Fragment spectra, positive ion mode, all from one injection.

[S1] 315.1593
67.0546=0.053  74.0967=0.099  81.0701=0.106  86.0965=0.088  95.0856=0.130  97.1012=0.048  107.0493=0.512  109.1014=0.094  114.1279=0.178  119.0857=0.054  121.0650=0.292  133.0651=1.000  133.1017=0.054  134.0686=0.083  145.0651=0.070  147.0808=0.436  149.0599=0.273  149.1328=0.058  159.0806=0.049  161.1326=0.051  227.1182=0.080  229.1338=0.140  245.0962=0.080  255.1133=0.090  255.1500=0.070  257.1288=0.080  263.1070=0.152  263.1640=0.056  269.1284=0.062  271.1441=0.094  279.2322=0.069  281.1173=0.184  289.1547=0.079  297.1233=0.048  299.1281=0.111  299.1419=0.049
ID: Likely formula C19H22O4 ([M+H]+, ion C19H23O4+). Observed at 3.8 min.
Fragment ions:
- 299.1281: C18H19O4+ loss of CH4
- 281.1173: C18H17O3+ loss of CH6O
- 263.1070: C18H15O2+ loss of CH8O2
- 245.0962: C18H13O+ loss of CH10O3
- 161.1326: C12H17+
- 159.0806: C11H11O+
- 149.1328: C11H17+
- 149.0599: C9H9O2+
- 147.0808: C10H11O+
- 145.0651: C10H9O+
- 133.1017: C10H13+
- 133.0651: C9H9O+
- 121.0650: C8H9O+
- 119.0857: C9H11+
- 109.1014: C8H13+
- 107.0493: C7H7O+
- 97.1012: C7H13+
- 95.0856: C7H11+
- 81.0701: C6H9+
- 67.0546: C5H7+
Ranked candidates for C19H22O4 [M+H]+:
- Platyphyllonol, O=C(CCc1ccc(O)cc1)CC(O)CCc1ccc(O)cc1 0.20
- none of these 0.80

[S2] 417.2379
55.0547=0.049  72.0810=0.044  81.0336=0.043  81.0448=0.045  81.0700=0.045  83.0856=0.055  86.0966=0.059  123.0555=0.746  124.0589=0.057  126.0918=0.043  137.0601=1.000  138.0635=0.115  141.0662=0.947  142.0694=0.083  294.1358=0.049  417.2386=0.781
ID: Tentative formulas, best first: C23H33N2O5+, score 0.84. The first would be C23H32N2O5 as [M+H]+. Under C23H33N2O5+: peaks explained: 141.0662 C6H9N2O2+, 137.0601 C8H9O2+, 126.0918 C7H12NO+, 123.0555 C6H7N2O+, 86.0966 C5H12N+, 83.0856 C6H11+, 81.0700 C6H9+, 81.0448 C4H5N2+, 81.0336 C5H5O+, 72.0810 C4H10N+, 55.0547 C4H7+. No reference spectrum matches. Observed at 3.4 min.

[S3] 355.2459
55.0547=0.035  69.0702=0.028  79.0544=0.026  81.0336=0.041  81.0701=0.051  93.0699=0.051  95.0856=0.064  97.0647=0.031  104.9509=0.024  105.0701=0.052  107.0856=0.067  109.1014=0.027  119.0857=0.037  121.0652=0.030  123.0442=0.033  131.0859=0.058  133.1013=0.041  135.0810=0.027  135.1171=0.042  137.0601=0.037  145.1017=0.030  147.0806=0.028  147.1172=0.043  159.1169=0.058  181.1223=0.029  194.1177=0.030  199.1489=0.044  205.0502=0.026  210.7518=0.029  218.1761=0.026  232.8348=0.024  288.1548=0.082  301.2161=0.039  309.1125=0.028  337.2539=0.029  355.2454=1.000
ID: Likely formula C18H36O5 ([M+Na]+, ion C18H36NaO5+). This ion alone may not settle the call. Observed at 3.8 min.
Fragment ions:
- 355.2454: C18H36NaO5+ (precursor)
- 199.1489: C15H19+
- 181.1223: C11H17O2+
- 159.1169: C12H15+
- 147.1172: C11H15+
- 147.0806: C10H11O+
- 145.1017: C11H13+
- 137.0601: C8H9O2+
- 135.1171: C10H15+
- 135.0810: C9H11O+
- 133.1013: C10H13+
- 131.0859: C10H11+
- 123.0442: C7H7O2+
- 121.0652: C8H9O+
- 119.0857: C9H11+
- 109.1014: C8H13+
- 107.0856: C8H11+
- 105.0701: C8H9+
- 97.0647: C6H9O+
- 95.0856: C7H11+
- 93.0699: C7H9+
- 81.0701: C6H9+
- 81.0336: C5H5O+
- 79.0544: C6H7+
- 69.0702: C5H9+
- 55.0547: C4H7+

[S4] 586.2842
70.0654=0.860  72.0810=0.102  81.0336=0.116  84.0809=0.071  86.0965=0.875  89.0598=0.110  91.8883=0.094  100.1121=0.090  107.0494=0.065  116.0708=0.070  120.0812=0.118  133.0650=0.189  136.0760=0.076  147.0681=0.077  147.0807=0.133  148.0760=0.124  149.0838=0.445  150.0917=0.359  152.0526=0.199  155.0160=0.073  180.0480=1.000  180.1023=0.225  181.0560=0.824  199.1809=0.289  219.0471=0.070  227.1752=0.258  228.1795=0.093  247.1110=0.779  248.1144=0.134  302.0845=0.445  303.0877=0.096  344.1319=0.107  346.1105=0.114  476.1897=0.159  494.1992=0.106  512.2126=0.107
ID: Low-mass fragments fit 150.0917 C9H12NO+, 136.0760 C8H10NO+, 120.0812 C8H10N+, 116.0708 C5H10NO2+, 107.0494 C7H7O+, 100.1121 C6H14N+, 89.0598 C4H9O2+, 86.0965 C5H12N+, 84.0809 C5H10N+, 81.0336 C5H5O+, 72.0810 C4H10N+, 70.0654 C4H8N+. Possible markers: 86.0965 (leucine or isoleucine immonium), 70.0654 (proline immonium). No confident formula. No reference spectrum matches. Observed at 3.1 min.

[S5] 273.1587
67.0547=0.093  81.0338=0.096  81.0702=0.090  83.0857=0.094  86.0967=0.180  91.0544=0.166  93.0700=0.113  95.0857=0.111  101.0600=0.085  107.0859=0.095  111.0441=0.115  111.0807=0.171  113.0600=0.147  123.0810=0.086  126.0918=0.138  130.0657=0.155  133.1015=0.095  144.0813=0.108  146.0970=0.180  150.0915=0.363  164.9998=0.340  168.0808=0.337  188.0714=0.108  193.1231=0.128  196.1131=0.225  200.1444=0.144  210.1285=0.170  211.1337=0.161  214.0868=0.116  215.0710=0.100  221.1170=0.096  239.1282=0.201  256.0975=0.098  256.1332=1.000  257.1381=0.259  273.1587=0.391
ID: Precursor loses NH3 to 256.1332. Low-mass fragments fit 150.0915 C9H12NO+, 146.0970 C10H12N+, 144.0813 C10H10N+, 133.1015 C10H13+, 130.0657 C9H8N+, 126.0918 C7H12NO+, 123.0810 C8H11O+, 113.0600 C6H9O2+, 111.0807 C7H11O+, 111.0441 C6H7O2+, 107.0859 C8H11+, 101.0600 C5H9O2+, 95.0857 C7H11+, 93.0700 C7H9+, 91.0544 C7H7+, 86.0967 C5H12N+, 83.0857 C6H11+, 81.0702 C6H9+, 81.0338 C5H5O+, 67.0547 C5H7+. Possible markers: 130.0657 (indole methylene), 91.0544 (benzyl or tropylium), 86.0967 (leucine or isoleucine immonium). No confident formula. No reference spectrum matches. Observed at 2.9 min.

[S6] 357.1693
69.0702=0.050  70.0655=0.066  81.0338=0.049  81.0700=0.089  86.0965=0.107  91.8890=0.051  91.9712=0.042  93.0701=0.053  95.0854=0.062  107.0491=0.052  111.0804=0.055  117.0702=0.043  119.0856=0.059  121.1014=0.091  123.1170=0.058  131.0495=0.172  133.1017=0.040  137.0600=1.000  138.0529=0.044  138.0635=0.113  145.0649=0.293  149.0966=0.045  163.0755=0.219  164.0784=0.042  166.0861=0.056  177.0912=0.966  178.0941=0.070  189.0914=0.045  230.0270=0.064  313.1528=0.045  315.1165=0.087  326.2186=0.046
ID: Low-mass fragments fit 137.0600 C8H9O2+, 123.1170 C9H15+, 121.1014 C9H13+, 119.0856 C9H11+, 111.0804 C7H11O+, 107.0491 C7H7O+, 95.0854 C7H11+, 93.0701 C7H9+, 86.0965 C5H12N+, 81.0700 C6H9+, 70.0655 C4H8N+, 69.0702 C5H9+. No confident formula. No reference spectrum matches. Observed at 3.6 min.

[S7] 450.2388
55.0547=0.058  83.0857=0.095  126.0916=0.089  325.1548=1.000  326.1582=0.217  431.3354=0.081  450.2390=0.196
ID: Tentative composition C26H32N3O4+. Observed at 3.5 min.
Fragment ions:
- 450.2390: C26H32N3O4+ (precursor)
- 325.1548: C19H21N2O3+
- 126.0916: C7H12NO+
- 83.0857: C6H11+
- 55.0547: C4H7+

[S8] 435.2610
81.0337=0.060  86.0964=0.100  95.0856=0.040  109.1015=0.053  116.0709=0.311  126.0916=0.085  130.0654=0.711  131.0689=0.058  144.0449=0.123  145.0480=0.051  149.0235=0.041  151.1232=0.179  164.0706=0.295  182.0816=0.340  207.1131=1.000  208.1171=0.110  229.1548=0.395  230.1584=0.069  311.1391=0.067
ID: Tentative composition C22H35N4O5+. Observed at 3.8 min.
Fragment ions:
- 229.1548: C11H21N2O3+
- 207.1131: C11H15N2O2+
- 182.0816: C9H12NO3+
- 164.0706: C9H10NO2+
- 151.1232: C9H15N2+
- 149.0235: C8H5O3+
- 144.0449: C9H6NO+
- 130.0654: C9H8N+
- 126.0916: C7H12NO+
- 116.0709: C5H10NO2+
- 109.1015: C8H13+
- 95.0856: C7H11+
- 86.0964: C5H12N+
- 81.0337: C5H5O+

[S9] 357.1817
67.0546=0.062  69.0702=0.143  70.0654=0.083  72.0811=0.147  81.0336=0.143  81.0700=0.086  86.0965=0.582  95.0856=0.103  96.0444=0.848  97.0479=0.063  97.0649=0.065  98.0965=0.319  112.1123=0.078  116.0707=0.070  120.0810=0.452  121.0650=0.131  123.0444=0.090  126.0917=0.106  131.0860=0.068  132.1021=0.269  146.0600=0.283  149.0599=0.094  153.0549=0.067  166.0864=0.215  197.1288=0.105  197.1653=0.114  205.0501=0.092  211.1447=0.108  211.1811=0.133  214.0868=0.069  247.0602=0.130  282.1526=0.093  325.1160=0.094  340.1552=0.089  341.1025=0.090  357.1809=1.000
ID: Tentative composition C20H25N2O4+. Observed at 3.3 min.
Fragment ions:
- 357.1809: C20H25N2O4+ (precursor)
- 340.1552: C20H22NO4+ loss of NH3
- 214.0868: C13H12NO2+
- 211.1447: C11H19N2O2+
- 205.0501: C11H9O4+
- 197.1288: C10H17N2O2+
- 166.0864: C9H12NO2+
- 153.0549: C8H9O3+
- 149.0599: C9H9O2+
- 146.0600: C9H8NO+
- 132.1021: C6H14NO2+
- 131.0860: C10H11+
- 126.0917: C7H12NO+
- 123.0444: C7H7O2+
- 121.0650: C8H9O+
- 120.0810: C8H10N+
- 116.0707: C5H10NO2+
- 112.1123: C7H14N+
- 98.0965: C6H12N+
- 97.0649: C6H9O+
- 96.0444: C5H6NO+
- 95.0856: C7H11+
- 86.0965: C5H12N+
- 81.0700: C6H9+
- 81.0336: C5H5O+
- 72.0811: C4H10N+
- 70.0654: C4H8N+
- 69.0702: C5H9+
- 67.0546: C5H7+

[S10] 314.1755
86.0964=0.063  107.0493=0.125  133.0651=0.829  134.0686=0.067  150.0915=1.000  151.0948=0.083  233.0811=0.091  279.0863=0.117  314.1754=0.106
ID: Tentative composition C19H24NO3+. Observed at 2.9 min.
Fragment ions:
- 314.1754: C19H24NO3+ (precursor)
- 150.0915: C9H12NO+
- 133.0651: C9H9O+
- 107.0493: C7H7O+
- 86.0964: C5H12N+

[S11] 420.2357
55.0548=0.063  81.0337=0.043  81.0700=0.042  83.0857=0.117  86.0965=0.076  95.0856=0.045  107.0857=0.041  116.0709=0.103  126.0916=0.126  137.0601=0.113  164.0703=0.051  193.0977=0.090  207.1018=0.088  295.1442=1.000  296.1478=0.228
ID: Low-mass fragments fit 137.0601 C8H9O2+, 126.0916 C7H12NO+, 116.0709 C5H10NO2+, 86.0965 C5H12N+, 83.0857 C6H11+, 55.0548 C4H7+. No confident formula. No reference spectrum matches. Observed at 3.6 min.

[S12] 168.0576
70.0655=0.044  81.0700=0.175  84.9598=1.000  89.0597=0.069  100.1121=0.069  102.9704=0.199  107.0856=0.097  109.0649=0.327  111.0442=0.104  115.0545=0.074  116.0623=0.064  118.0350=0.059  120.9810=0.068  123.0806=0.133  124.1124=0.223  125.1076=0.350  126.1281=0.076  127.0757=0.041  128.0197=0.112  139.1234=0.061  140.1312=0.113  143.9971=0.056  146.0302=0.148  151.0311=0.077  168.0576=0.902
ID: Ion formula C9H11ClN+; adduct and structure open. May be an in-source fragment. Some main peaks are unassigned, so the spectrum may be mixed. Observed at 3.0 min.

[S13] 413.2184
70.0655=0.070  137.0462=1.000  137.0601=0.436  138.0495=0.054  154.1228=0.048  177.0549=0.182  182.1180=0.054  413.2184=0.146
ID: Likely formula C22H28N4O4 ([M+H]+, ion C22H29N4O4+). Observed at 3.9 min.
Fragment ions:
- 413.2184: C22H29N4O4+ (precursor)
- 182.1180: C10H16NO2+
- 177.0549: C10H9O3+
- 154.1228: C9H16NO+
- 137.0601: C8H9O2+
- 137.0462: C5H5N4O+
- 70.0655: C4H8N+

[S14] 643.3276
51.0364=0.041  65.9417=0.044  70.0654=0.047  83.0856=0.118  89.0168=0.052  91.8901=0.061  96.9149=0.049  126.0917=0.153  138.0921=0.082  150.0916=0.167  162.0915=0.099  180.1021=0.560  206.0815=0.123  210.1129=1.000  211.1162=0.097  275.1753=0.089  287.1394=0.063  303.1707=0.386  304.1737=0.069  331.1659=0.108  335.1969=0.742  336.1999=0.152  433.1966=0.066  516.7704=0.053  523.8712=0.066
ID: Low-mass fragments fit 150.0916 C9H12NO+, 126.0917 C7H12NO+, 83.0856 C6H11+. No confident formula. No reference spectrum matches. Observed at 3.9 min.

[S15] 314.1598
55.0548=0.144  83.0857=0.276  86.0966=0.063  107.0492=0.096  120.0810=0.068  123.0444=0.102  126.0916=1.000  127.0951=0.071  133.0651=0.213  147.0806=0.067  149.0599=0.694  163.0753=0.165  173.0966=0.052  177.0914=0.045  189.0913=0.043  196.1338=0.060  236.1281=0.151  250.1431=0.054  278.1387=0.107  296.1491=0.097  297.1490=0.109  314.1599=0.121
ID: Tentative composition C15H24NO6+. This scan alone may not settle the call. Observed at 3.1 min.
Fragment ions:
- 314.1599: C15H24NO6+ (precursor)
- 296.1491: C15H22NO5+ loss of H2O
- 278.1387: C15H20NO4+ loss of 2 H2O
- 236.1281: C13H18NO3+ loss of C2H6O3
- 196.1338: C11H18NO2+
- 189.0913: C12H13O2+
- 177.0914: C11H13O2+
- 173.0966: C12H13O+
- 163.0753: C10H11O2+
- 149.0599: C9H9O2+
- 147.0806: C10H11O+
- 133.0651: C9H9O+
- 126.0916: C7H12NO+
- 123.0444: C7H7O2+
- 120.0810: C8H10N+
- 107.0492: C7H7O+
- 86.0966: C5H12N+
- 83.0857: C6H11+
- 55.0548: C4H7+

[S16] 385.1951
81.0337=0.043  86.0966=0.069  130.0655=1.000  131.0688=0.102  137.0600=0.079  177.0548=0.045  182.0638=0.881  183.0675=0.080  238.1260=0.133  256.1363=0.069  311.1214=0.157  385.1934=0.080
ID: Low-mass fragments fit 137.0600 C8H9O2+, 130.0655 C9H8N+, 86.0966 C5H12N+. Possible markers: 130.0655 (indole methylene). Tentative formulas, best first: C22H29N2O2S+, score 0.12. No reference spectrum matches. Observed at 3.6 min.
